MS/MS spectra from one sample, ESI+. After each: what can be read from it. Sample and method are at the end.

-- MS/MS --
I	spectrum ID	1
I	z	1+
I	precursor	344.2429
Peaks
(223.1326,100)
(309.2056,99) (C18H29O4+ (H2O + NH3 lost))
(205.1221,60)
(291.1952,56) (C18H27O3+ (2 H2O + NH3 lost))
(155.0701,49) (C8H11O3+)
(99.0440,38) (C5H7O2+)
(173.0808,37) (C8H13O4+)
(313.1066,23)
(127.1116,22) (C8H15O+)
(155.1064,17) (C9H15O2+)
(217.1066,17) (C10H17O5+)
(137.0596,13) (C8H9O2+)
(310.2087,13)
(163.1114,12) (C11H15O+)
Interpretation: Ion C18H34NO5+, likely [M+NH4]+ of C18H30O5; structure open. Eluted at 4.5 min.

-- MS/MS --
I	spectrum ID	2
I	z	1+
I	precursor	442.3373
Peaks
(59.0494,100) (C3H7O+)
(117.0909,45) (C6H13O2+)
(175.1328,18) (C9H19O3+)
(57.0338,8) (C3H5O+)
(425.3105,7) (C21H45O8+ (NH3 lost))
(233.1743,7) (C12H25O4+)
(115.0753,4) (C6H11O2+)
(125.0960,4)
(99.0441,3)
(99.0805,3)
(81.0699,2)
(107.0855,2)
(165.0912,2)
(153.0911,2)
Interpretation: Likely PPG (7), CC(O)COC(C)COC(C)COC(C)COC(C)COC(C)COC(C)CO (C21H44O8, [M+NH4]+). Eluted at 4.5 min.
Structure candidates for C21H44O8 [M+NH4]+, most likely first: PPG (7), CC(O)COC(C)COC(C)COC(C)COC(C)COC(C)COC(C)CO 71%; CC(O)COCC(C)OCC(C)OCC(C)OCC(C)OCC(C)OCC(C)O 5%; something else 24%

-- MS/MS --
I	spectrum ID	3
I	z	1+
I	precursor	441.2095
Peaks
(441.2082,100) (C20H34NaO9+ precursor)
(204.1827,15)
(203.1794,15) (C15H23+)
(191.1795,11) (C14H23+)
(192.1828,10)
(59.0494,9) (C3H7O+)
(197.0784,9) (C8H14NaO4+)
(267.1201,9) (C12H20NaO5+)
(211.0939,8) (C9H16NaO4+)
(95.0854,6) (C7H11+)
(189.1637,6) (C14H21+)
(190.1671,5)
(253.1043,5) (C11H18NaO5+)
(109.1011,4) (C8H13+)
Interpretation: Ion C20H34NaO9+, likely [M+Na]+ of C20H34O9; structure open. This scan alone may not settle the call. Eluted at 4.5 min.

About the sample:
Source given for the study: built environment
Mass spectrometer: Q Exactive
Extract: 50% ethanol
Setting: teaching building
Method: C18 positive ESI Q Exactive Plus
Surface location: floor_by_exit
Material: rubber surface swab
Project: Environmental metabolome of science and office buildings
